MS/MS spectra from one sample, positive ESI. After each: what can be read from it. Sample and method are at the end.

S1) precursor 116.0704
[70.0652,100%] [C4H8N+ (loss of CH2O2)], [116.0714,11%] [C5H10NO2+ precursor], [71.0681,5%], [103.0539,4%], [91.0537,3%]
ID: [M+H]+ of C5H9NO2; best candidate, uncertain: Proline, O=C(O)C1CCCN1. Class: Carboxylic acids and derivatives. RT = 8.9 min CE 20.
Chance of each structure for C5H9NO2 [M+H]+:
  64% Proline, O=C(O)C1CCCN1
  36% other

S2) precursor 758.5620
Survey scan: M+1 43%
[758.5698,100%] [C42H81NO8P+ precursor], [184.0737,80%] [C5H15NO4P+], [116.0707,21%] [C5H10NO2+], [185.0762,5%], [756.5563,3%]
ID: Best ion formula, uncertain: C42H81NO8P+. RT = 9.0 min CE 20.

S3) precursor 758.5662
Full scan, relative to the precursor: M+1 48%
[758.5690,100%] [C42H81NO8P+ precursor], [184.0735,83%] [C5H15NO4P+], [116.0715,5%] [C5H10NO2+], [185.0772,5%], [756.5602,3%]
ID: Best ion formula, uncertain: C42H81NO8P+. RT = 9.2 min CE 20.

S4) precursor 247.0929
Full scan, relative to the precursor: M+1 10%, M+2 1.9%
[247.0923,100%] [C9H15N2O6+ precursor], [90.0550,65%] [C3H8NO2+], [97.0286,30%] [C5H5O2+], [157.0615,24%] [C6H9N2O3+ (loss of C3H6O3)], [111.0554,22%] [C5H7N2O+], [85.0287,22%] [C4H5O2+], [115.0397,21%] [C5H7O3+], [88.0394,14%] [C3H6NO2+], [84.0808,13%] [C5H10N+], [116.0711,10%] [C5H10NO2+]
ID: [M+H]+ of C9H14N2O6; best candidate, uncertain: 5,6-Dihydrouridine, O=C1CCN(C2OC(CO)C(O)C2O)C(=O)N1. RT = 9.4 min CE 20.
Chance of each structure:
  69% 5,6-Dihydrouridine, O=C1CCN(C2OC(CO)C(O)C2O)C(=O)N1 as [M+H]+
  19% CC(NC(=O)NC1OC(CO)C(O)C1O)C(=O)O as [M+H-H2O]+
  12% other

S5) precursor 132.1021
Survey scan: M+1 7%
[86.0965,100%] [C5H12N+ (loss of CH2O2)], [84.0809,19%] [C5H10N+ (loss of CH4O2)], [87.0260,5%], [87.1000,5%], [130.0870,4%], [85.0841,2%], [132.1027,2%] [C6H14NO2+ precursor], [73.0656,1%]
ID: Tentatively Leucine, CC(C)CC(N)C(=O)O or a related isomer (C6H13NO2, [M+H]+). Class: Carboxylic acids and derivatives. RT = 9.2 min CE 20.
Chance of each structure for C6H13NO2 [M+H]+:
  59% Leucine, CC(C)CC(N)C(=O)O
  9% Isoleucine, CCC(C)C(N)C(=O)O
  32% other

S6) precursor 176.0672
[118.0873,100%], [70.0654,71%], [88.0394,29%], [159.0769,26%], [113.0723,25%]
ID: By mass alone: 113.0723 C5H9N2O+, 88.0394 C3H6NO2+, 70.0654 C4H8N+. Often a marker: 70.0654 (proline immonium); isomers are possible. No confident formula. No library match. The spectrum may be mixed. RT = 10.9 min CE 20.

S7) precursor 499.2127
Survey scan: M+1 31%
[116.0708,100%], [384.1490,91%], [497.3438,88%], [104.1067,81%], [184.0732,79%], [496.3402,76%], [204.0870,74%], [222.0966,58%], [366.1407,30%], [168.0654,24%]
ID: By mass alone: 116.0708 C5H10NO2+, 104.1067 C5H14NO+. Often a marker: 104.1067 (choline); isomers are possible. No confident formula. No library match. RT = 9.1 min CE 20.

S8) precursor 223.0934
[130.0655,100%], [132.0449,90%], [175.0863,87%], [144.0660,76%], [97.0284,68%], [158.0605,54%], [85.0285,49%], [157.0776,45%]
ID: Composition C7H15N2O6+; not identified further. This scan alone may not settle the call. Much of the strong signal is not assigned to this ion. RT = 9.3 min CE 20.

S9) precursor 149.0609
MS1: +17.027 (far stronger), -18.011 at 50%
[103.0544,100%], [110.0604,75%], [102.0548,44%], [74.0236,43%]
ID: Composition C9H9O2+; not identified further. This scan alone may not settle the call. Much of the strong signal is not assigned to this ion. RT = 8.8 min CE 20.

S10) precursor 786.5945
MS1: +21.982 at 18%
[184.0737,100%] [C5H15NO4P+], [786.5993,80%] [C44H85NO8P+ precursor], [784.5851,51%], [783.5731,9%]
ID: Best ion formula, uncertain: C44H85NO8P+. Class: Glycerophospholipids. This scan alone may not settle the call. RT = 8.9 min CE 20.

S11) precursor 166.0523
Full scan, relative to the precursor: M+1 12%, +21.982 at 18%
[74.0237,100%] [C2H4NO2+ (loss of C3H8OS)], [95.0603,58%], [120.0809,21%], [97.0771,19%]
ID: [M+H]+ of C5H11NO3S, probably Methionine sulfoxide, C[S+]([O-])CCC(N)C(=O)O. Class: Carboxylic acids and derivatives. This scan alone may not settle the call. RT = 9.7 min CE 20.
Chance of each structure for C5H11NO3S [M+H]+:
  80% Methionine sulfoxide, C[S+]([O-])CCC(N)C(=O)O
  20% other

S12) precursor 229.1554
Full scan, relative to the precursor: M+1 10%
[229.1543,100%] [C11H21N2O3+ precursor], [70.0651,50%] [C4H8N+], [142.0867,45%] [C7H12NO2+ (loss of C4H9NO)], [114.0552,8%] [C5H8NO2+], [124.0762,5%] [C7H10NO+], [143.0904,4%], [96.0805,3%] [C6H10N+], [116.0715,2%] [C5H10NO2+], [71.0683,2%], [85.0292,2%]
ID: [M]+ of C11H21N2O3; best candidate, uncertain: Tmap, CC(C(=O)N1CCCC1C(=O)[O-])[N+](C)(C)C. Class: Carboxylic acids and derivatives. RT = 8.8 min CE 20.
Chance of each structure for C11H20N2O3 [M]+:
  68% Tmap, CC(C(=O)N1CCCC1C(=O)[O-])[N+](C)(C)C
  32% other

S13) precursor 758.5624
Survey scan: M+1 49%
[758.5692,100%], [184.0734,94%] [C5H15NO4P+], [185.0768,5%], [756.5647,3%]
ID: Probably PC 34:2, C42H80NO8P, as [M+H]+. This scan alone may not settle the call. RT = 8.9 min CE 20.

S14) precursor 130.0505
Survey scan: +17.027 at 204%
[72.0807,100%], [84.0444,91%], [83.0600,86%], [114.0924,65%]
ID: Likely formula C5H7NO3 ([M+H]+, ion C5H8NO3+). Much of the strong signal is not assigned to this ion. RT = 10.0 min CE 20.

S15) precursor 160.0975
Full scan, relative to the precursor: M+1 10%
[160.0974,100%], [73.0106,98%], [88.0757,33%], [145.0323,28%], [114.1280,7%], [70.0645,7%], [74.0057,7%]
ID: Composition C7H14NO3+; not identified further. This scan alone may not settle the call. RT = 8.5 min CE 20.

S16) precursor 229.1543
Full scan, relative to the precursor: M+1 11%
[229.1544,100%] [C11H21N2O3+ precursor], [142.0868,46%] [C7H12NO2+ (loss of C4H9NO)], [70.0652,45%] [C4H8N+], [114.0553,8%] [C5H8NO2+], [124.0767,4%] [C7H10NO+], [143.0896,4%], [96.0807,3%] [C6H10N+], [71.0680,2%], [170.0818,2%] [C8H12NO3+ (loss of C3H9N)], [98.0600,2%]
ID: [M]+ of C11H21N2O3; best candidate, uncertain: Tmap, CC(C(=O)N1CCCC1C(=O)[O-])[N+](C)(C)C. RT = 8.9 min CE 20.
Chance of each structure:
  64% Tmap, CC(C(=O)N1CCCC1C(=O)[O-])[N+](C)(C)C as [M]+
  3% C[N+](C)(C)CCC(=O)N1CCCC1C(=O)O as [M]+ (in silico)
  33% other

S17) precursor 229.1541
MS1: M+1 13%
[229.1543,100%] [C11H21N2O3+ precursor], [70.0651,45%] [C4H8N+], [142.0869,43%] [C7H12NO2+ (loss of C4H9NO)], [114.0547,7%] [C5H8NO2+], [143.0910,4%]
ID: Best ion formula, uncertain: C11H21N2O3+. RT = 8.8 min CE 20.
Chance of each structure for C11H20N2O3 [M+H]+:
  11% ethyl 2-(propan-2-ylcarbamoyl)pyrrolidine-1-carboxylate, CCOC(=O)N1CCCC1C(=O)NC(C)C
  89% other

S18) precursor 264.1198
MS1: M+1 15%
[132.0775,100%] [C4H10N3O2+], [264.1187,39%] [C9H18N3O6+ precursor], [132.0664,21%] [C5H10NO3+], [90.0550,18%] [C3H8NO2+], [85.0288,17%] [C4H5O2+], [262.1270,10%], [143.0204,9%], [246.2060,9%], [161.0297,6%]
ID: Likely formula C9H17N3O6 ([M+H]+, ion C9H18N3O6+). Class: Carboxylic acids and derivatives. This scan alone may not settle the call. RT = 9.7 min CE 20.
Chance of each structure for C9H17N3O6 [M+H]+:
  37% Creatine riboside, CN(CC(=O)O)C(N)=NC1OC(CO)C(O)C1O
  4% CN(CC(=O)OC(C=O)C(O)C(O)CO)C(=N)N
  59% other

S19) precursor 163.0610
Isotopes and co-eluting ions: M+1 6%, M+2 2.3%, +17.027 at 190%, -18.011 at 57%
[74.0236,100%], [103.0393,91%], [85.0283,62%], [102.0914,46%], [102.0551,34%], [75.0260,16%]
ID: Composition C6H11O5+; not identified further. Another ion of the same compound would help confirm this. RT = 9.8 min CE 20.

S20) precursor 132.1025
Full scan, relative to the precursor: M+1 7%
[86.0964,100%] [C5H12N+ (loss of CH2O2)], [84.0805,10%] [C5H10N+ (loss of CH4O2)], [103.0540,6%], [87.0262,6%], [87.0990,5%]
ID: Tentatively Leucine, CC(C)CC(N)C(=O)O or a related isomer (C6H13NO2, [M+H]+). Class: Carboxylic acids and derivatives. RT = 9.2 min CE 20.
Chance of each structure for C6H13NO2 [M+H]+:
  59% Leucine, CC(C)CC(N)C(=O)O
  5% Isoleucine, CCC(C)C(N)C(=O)O
  36% other

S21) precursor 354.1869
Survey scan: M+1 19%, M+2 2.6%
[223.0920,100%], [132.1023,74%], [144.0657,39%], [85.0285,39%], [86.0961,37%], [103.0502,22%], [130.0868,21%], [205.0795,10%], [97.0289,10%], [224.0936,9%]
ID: By mass alone: 86.0961 C5H12N+. Often a marker: 86.0961 (leucine or isoleucine immonium); isomers are possible. Ranked ion formulas (unconfirmed): C13H28N3O8+ (92% of fragment height). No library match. RT = 9.5 min CE 20.

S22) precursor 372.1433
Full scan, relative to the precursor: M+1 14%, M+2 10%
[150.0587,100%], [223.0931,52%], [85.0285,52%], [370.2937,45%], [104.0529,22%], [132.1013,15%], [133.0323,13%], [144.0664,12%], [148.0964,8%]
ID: Best ion formula, uncertain: C15H27KNO7+. Another ion of the same compound would help confirm this. Much of the strong signal is not assigned to this ion. RT = 9.4 min CE 20.

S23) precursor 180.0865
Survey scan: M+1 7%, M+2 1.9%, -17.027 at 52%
[85.0283,100%] [C4H5O2+ (loss of C2H9NO3)], [90.0544,47%] [C3H8NO2+ (loss of C3H6O3)], [69.0333,36%] [C4H5O+], [97.0285,31%] [C5H5O2+ (loss of CH9NO3)], [81.0330,20%] [C5H5O+ (loss of CH9NO4)]
ID: Likely formula C6H13NO5 ([M+H]+, ion C6H14NO5+). RT = 9.8 min CE 20.
Chance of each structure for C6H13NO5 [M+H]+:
  15% 6-(aminomethyl)oxane-2,3,4,5-tetrol, NCC1OC(O)C(O)C(O)C1O
  7% 2-amino-6-(hydroxymethyl)oxane-3,4,5-triol, NC1OC(CO)C(O)C(O)C1O
  7% 2-amino-2-(hydroxymethyl)oxane-3,4,5-triol, NC1(CO)OCC(O)C(O)C1O
  71% other

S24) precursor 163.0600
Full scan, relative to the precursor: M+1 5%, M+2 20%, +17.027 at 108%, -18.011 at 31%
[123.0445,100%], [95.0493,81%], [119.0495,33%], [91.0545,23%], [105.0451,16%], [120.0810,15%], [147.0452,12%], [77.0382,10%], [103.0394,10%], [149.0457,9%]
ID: Ranked ion formulas (unconfirmed): C7H7N4O+ (70% of fragment height). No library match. RT = 9.5 min CE 20.

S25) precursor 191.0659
[74.0234,100%] [C2H4NO2+], [145.0598,47%] [C5H9N2O3+ (loss of CH2O2)], [76.0399,45%] [C2H6NO2+], [70.0292,43%] [C3H4NO+]
ID: [M+H]+ of C6H10N2O5; best candidate, uncertain: H-ASP(GLY-OH)-OH, NC(CC(=O)NCC(=O)O)C(=O)O. Class: Carboxylic acids and derivatives. RT = 10.8 min CE 20.
Chance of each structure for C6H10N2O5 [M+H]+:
  58% H-ASP(GLY-OH)-OH, NC(CC(=O)NCC(=O)O)C(=O)O
  8% NC(CC(=O)O)C(=O)NCC(=O)O
  34% other

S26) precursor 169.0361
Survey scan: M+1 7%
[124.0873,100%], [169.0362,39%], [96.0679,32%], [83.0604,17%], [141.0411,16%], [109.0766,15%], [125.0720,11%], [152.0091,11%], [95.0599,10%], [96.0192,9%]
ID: Composition C5H5N4O3+; not identified further. Much of the strong signal is not assigned to this ion. RT = 9.9 min CE 20.

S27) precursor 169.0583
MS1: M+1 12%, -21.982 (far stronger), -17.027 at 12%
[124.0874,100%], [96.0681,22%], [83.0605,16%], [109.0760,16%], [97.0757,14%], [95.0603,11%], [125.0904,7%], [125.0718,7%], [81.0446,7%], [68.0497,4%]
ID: Composition C5H10N2NaO3+; not identified further. Another ion of the same compound would help confirm this. Much of the strong signal is not assigned to this ion. RT = 10.1 min CE 20.

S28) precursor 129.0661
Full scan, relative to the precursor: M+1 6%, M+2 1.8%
[83.0603,100%] [C4H7N2+ (loss of CH2O2)], [86.0600,89%] [C4H8NO+ (loss of HNCO)], [68.0495,75%] [C4H6N+ (loss of CH3NO2)], [90.0548,57%] [C3H8NO2+ (loss of C2HN)], [129.0671,14%] [C5H9N2O2+ precursor], [84.0632,4%], [86.0966,3%]
ID: Likely formula C5H8N2O2 ([M+H]+, ion C5H9N2O2+). Class: Carboxylic acids and derivatives. RT = 9.6 min CE 20.
Chance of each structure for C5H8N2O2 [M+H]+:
  7% 2-Amino-4-cyanobutanoic acid, N#CCCC(N)C(=O)O
  4% 3-methyl-4,5-dihydro-1H-pyrazole-5-carboxylic acid, CC1=NNC(C(=O)O)C1
  4% 1,4,5,6-tetrahydropyridazine-6-carboxylic acid, O=C(O)C1CCC=NN1
  85% other

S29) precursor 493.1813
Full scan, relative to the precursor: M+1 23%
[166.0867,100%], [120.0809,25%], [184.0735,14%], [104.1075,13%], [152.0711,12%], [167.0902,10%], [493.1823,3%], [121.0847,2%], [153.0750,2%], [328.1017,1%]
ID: By mass alone: 104.1075 C5H14NO+. Ranked ion formulas (unconfirmed): C23H29N2O10+ (100% of fragment height). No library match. RT = 8.8 min CE 20.

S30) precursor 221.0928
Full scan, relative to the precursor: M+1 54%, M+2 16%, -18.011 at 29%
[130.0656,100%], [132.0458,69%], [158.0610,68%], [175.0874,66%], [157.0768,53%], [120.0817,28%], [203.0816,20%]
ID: Precursor loses H2O to 203.0816, CH2O2 to 175.0874, CH2O2 + H2O to 157.0768. No confident formula. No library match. RT = 9.1 min CE 20.

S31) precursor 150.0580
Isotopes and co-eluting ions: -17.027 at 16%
[74.0238,100%] [C2H4NO2+ (loss of C3H8S)], [104.0531,64%] [C4H10NS+ (loss of CH2O2)], [103.0536,47%], [102.0548,39%] [C4H8NO2+ (loss of CH4S)], [79.0541,37%]
ID: [M+H]+ of C5H11NO2S; best candidate, uncertain: Methionine, CSCCC(N)C(=O)O. Class: Carboxylic acids and derivatives. RT = 9.1 min CE 20.
Chance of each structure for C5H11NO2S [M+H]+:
  58% Methionine, CSCCC(N)C(=O)O
  42% other

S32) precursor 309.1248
[273.1079,100%] [C11H17N2O6+ (loss of 2 H2O)], [130.0503,100%] [C5H8NO3+], [291.1188,65%] [C11H19N2O7+ (loss of H2O)], [97.0284,63%] [C5H5O2+], [225.0866,42%] [C10H13N2O4+ (loss of CH8O4)], [208.0598,33%] [C10H10NO4+], [84.0443,23%] [C4H6NO+], [142.0502,16%] [C6H8NO3+], [81.0333,16%] [C5H5O+], [274.1107,15%]
ID: Likely formula C11H20N2O8 ([M+H]+, ion C11H21N2O8+). RT = 10.8 min CE 20.

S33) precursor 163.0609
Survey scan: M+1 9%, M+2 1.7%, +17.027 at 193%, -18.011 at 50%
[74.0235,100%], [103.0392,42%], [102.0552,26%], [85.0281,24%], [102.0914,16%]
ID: Composition C6H11O5+; not identified further. Another ion of the same compound would help confirm this. RT = 9.8 min CE 20.

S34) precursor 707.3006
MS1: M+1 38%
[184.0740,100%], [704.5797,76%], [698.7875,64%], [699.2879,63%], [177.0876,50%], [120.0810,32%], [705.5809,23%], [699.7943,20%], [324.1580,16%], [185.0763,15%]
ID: Likely multiply charged ion. Another ion of the same compound would help confirm this. RT = 9.1 min CE 20.

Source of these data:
Source: Homo sapiens
Mass spectrometer: Bruker Impact II QqTOF
Study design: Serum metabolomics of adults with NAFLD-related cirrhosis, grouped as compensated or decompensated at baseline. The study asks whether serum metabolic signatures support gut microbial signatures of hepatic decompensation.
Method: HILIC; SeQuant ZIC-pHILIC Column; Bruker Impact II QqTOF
Material: serum
Clinical group: decompensated NAFLD-related cirrhosis
Run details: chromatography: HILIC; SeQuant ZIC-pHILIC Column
Title: Cirrhosis-related metabolomics study
Repository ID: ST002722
